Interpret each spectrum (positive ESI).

{"SpectrumId": "F1", "ParentMz": 241.1545, "Z": "1+", "mz_array": [56.9652, 70.0654, 84.0808, 86.0964, 89.0597, 109.0760, 127.0865, 139.0513, 144.1019, 161.0647, 173.0121, 179.1180, 191.0226, 195.1113, 201.0069, 219.0178, 223.1441, 241.1547], "intensity_array": [3, 17, 3, 4, 7, 10, 10, 4, 13, 12, 3, 4, 7, 4, 3, 7, 6, 100], "assignment": ["", "C4H8N+", "C5H10N+", "C5H12N+", "", "C6H9N2+", "C6H11N2O+", "", "C7H14NO2+", "", "", "C10H15N2O+", "", "", "", "", "C12H19N2O2+", "C12H21N2O3+ precursor"]}
Assignment: C12H21N2O3+; most likely C12H20N2O3 as [M+H]+. No structure assigned. RT 1.1 min.

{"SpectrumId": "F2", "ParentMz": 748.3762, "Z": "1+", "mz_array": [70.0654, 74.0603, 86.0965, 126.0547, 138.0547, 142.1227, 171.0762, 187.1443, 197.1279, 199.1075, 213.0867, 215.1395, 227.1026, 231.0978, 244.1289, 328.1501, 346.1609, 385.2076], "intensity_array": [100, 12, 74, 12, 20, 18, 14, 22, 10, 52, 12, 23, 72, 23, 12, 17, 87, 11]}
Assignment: Low-mass fragments fit 171.0762 C7H11N2O3+, 142.1227 C8H16NO+, 138.0547 C7H8NO2+, 86.0965 C5H12N+, 74.0603 C3H8NO+, 70.0654 C4H8N+. Possible markers: 86.0965 (leucine or isoleucine immonium), 70.0654 (proline immonium). No formula scored well. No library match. RT 1.1 min.

{"SpectrumId": "F3", "ParentMz": 366.2019, "Z": "1+", "mz_array": [72.0810, 120.0807, 121.0841, 207.0540, 219.1492, 233.0694, 247.1438, 249.1230, 251.0799, 267.1332, 277.0951, 321.1216, 348.1926], "intensity_array": [47, 100, 4, 5, 45, 9, 11, 12, 4, 7, 10, 41, 5], "assignment": ["C4H10N+", "C8H10N+", "", "", "C13H19N2O+", "", "C14H19N2O2+", "C13H17N2O3+", "", "C13H19N2O4+", "", "", "C18H26N3O4+"]}
Assignment: C18H28N3O5+; most likely C18H27N3O5 as [M+H]+. No structure assigned. RT 1.2 min.
Chance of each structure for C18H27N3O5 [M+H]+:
  Val-Phe-Thr, CC(C)C(N)C(=O)NC(Cc1ccccc1)C(=O)NC(C(=O)O)C(C)O (30%)
  Phe-Val-Thr, CC(C)C(NC(=O)C(N)Cc1ccccc1)C(=O)NC(C(=O)O)C(C)O (3%)
  something else (67%)

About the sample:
Species: Homo sapiens
Instrument: Q Exactive
Study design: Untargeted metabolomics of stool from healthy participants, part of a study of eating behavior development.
Material: stool
Clinical group: healthy
Method: C18 RP-UHPLC, Q Exactive, positive mode
Extract: ethanol-water (9:1)
Study: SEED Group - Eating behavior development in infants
